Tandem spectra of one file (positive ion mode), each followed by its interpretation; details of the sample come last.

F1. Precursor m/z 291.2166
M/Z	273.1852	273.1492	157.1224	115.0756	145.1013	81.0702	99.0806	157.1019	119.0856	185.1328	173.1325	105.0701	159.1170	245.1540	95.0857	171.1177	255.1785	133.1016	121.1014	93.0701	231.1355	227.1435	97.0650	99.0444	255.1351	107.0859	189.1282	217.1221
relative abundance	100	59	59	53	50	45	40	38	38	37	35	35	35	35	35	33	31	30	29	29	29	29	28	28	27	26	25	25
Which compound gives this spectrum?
Best ion formula, uncertain: C15H31O5+. A better scan would help confirm this. Retention 7.4 min.
Fragment ions: 189.1282 C13H17O+; 173.1325 C13H17+; 159.1170 C12H15+; 157.1224 C9H17O2+; 157.1019 C12H13+; 145.1013 C11H13+; 133.1016 C10H13+; 121.1014 C9H13+; 119.0856 C9H11+; 115.0756 C6H11O2+; 107.0859 C8H11+; 105.0701 C8H9+; 99.0806 C6H11O+; 99.0444 C5H7O2+; 97.0650 C6H9O+; 95.0857 C7H11+; 93.0701 C7H9+; 81.0702 C6H9+

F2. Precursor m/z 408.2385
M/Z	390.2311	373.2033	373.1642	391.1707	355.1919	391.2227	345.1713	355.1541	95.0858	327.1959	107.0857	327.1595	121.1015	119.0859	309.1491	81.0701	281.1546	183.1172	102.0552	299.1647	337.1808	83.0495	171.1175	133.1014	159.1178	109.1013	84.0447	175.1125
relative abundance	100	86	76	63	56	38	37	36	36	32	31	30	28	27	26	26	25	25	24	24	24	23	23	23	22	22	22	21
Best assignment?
Small ions: 171.1175 C13H15+, 133.1014 C10H13+, 121.1015 C9H13+, 119.0859 C9H11+, 109.1013 C8H13+, 107.0857 C8H11+, 102.0552 C4H8NO2+, 95.0858 C7H11+, 84.0447 C4H6NO+, 83.0495 C5H7O+, 81.0701 C6H9+. Possible markers: 84.0447 (glutamate or glutamine fragment). Retention 7.4 min.

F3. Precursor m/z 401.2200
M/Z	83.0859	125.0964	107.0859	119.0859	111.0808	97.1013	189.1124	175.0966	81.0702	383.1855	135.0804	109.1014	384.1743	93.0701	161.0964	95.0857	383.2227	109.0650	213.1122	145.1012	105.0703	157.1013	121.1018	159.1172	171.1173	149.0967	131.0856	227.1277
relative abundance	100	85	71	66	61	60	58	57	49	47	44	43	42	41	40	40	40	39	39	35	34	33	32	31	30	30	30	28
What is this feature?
Small ions: 171.1173 C13H15+, 159.1172 C12H15+, 157.1013 C12H13+, 149.0967 C10H13O+, 145.1012 C11H13+, 135.0804 C9H11O+, 131.0856 C10H11+, 125.0964 C8H13O+, 121.1018 C9H13+, 119.0859 C9H11+, 111.0808 C7H11O+, 109.1014 C8H13+, 109.0650 C7H9O+, 107.0859 C8H11+, 105.0703 C8H9+, 97.1013 C7H13+, 95.0857 C7H11+, 93.0701 C7H9+, 83.0859 C6H11+, 81.0702 C6H9+. Retention 7.5 min.

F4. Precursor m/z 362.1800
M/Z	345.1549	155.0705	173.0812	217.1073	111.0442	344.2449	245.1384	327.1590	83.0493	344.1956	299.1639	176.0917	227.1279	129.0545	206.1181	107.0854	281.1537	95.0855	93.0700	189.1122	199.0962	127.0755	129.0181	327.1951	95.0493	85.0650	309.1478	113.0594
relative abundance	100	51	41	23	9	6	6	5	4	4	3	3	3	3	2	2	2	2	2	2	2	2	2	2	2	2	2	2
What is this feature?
Tentatively 1,4,11,14-tetraoxacycloicosane-5,10,15,20-tetrone, O=C1CCCCC(=O)OCCOC(=O)CCCCC(=O)OCCO1 (C16H24O8, [M+NH4]+). Retention 7.5 min.
Candidates for C16H24O8 [M+NH4]+, with the chance of each: 53% 1,4,11,14-tetraoxacycloicosane-5,10,15,20-tetrone, O=C1CCCCC(=O)OCCOC(=O)CCCCC(=O)OCCO1; 3% 1,6,11,16-tetraoxacycloicosane-2,5,12,15-tetrone, O=C1CCC(=O)OCCCCOC(=O)CCC(=O)OCCCCO1; 44% something else
Fragment ions: 345.1549 C16H25O8+ (loss of NH3); 245.1384 C12H21O5+; 217.1073 C10H17O5+; 173.0812 C8H13O4+; 155.0705 C8H11O3+; 111.0442 C6H7O2+

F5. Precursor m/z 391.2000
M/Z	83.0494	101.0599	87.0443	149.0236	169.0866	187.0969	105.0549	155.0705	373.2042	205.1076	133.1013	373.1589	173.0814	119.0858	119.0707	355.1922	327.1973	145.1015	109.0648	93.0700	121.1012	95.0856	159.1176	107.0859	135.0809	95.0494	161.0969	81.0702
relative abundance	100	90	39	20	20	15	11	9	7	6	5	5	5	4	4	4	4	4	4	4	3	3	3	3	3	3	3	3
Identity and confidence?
Small ions: 169.0866 C9H13O3+, 155.0705 C8H11O3+, 105.0549 C4H9O3+, 101.0599 C5H9O2+, 87.0443 C4H7O2+, 83.0494 C5H7O+. Retention 7.6 min.

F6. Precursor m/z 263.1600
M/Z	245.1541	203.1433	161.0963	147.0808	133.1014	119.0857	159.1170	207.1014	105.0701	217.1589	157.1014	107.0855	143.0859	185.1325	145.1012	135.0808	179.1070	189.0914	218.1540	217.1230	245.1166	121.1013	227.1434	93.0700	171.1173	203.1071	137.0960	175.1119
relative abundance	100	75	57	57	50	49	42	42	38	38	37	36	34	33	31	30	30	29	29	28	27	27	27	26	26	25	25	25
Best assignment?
Small ions: 171.1173 C13H15+, 137.0960 C9H13O+, 121.1013 C9H13+, 107.0855 C8H11+, 93.0700 C7H9+. Retention 7.6 min.

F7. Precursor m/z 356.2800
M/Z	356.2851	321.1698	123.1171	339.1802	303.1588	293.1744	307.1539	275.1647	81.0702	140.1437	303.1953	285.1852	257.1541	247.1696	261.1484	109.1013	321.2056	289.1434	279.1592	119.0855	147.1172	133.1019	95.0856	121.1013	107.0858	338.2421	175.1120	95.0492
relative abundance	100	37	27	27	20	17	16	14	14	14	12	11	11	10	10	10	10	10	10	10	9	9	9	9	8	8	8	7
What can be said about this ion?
Small ions: 147.1172 C11H15+, 140.1437 C9H18N+, 123.1171 C9H15+, 121.1013 C9H13+, 119.0855 C9H11+, 109.1013 C8H13+, 107.0858 C8H11+, 95.0856 C7H11+, 95.0492 C6H7O+, 81.0702 C6H9+. Retention 7.6 min.

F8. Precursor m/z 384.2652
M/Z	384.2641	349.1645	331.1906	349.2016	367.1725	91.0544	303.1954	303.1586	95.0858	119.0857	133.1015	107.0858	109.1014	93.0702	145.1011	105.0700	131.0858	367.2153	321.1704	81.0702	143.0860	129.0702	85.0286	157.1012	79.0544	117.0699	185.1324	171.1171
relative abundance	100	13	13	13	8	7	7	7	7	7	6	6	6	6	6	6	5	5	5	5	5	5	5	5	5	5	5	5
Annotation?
Best ion formula, uncertain: C23H34N3O2+. Another ion of the same compound would help confirm this. Retention 7.6 min.
Fragment ions: 384.2641 precursor; 303.1954 C17H25N3O2+•; 185.1324 C14H17+; 171.1171 C13H15+; 157.1012 C12H13+; 145.1011 C11H13+; 143.0860 C11H11+; 133.1015 C10H13+; 131.0858 C10H11+; 129.0702 C10H9+; 119.0857 C9H11+; 117.0699 C9H9+; 109.1014 C8H13+; 107.0858 C8H11+; 105.0700 C8H9+; 95.0858 C7H11+; 93.0702 C7H9+; 91.0544 C7H7+; 85.0286 C4H5O2+; 81.0702 C6H9+; 79.0544 C6H7+

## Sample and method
Source given for the study: environmental samples
Acquired on: Q Exactive
Study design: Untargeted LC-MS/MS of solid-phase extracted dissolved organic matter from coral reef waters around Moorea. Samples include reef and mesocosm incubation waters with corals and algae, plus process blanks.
Extract: solid-phase extraction (PPL)
Setting: coral reef, Moorea
Material: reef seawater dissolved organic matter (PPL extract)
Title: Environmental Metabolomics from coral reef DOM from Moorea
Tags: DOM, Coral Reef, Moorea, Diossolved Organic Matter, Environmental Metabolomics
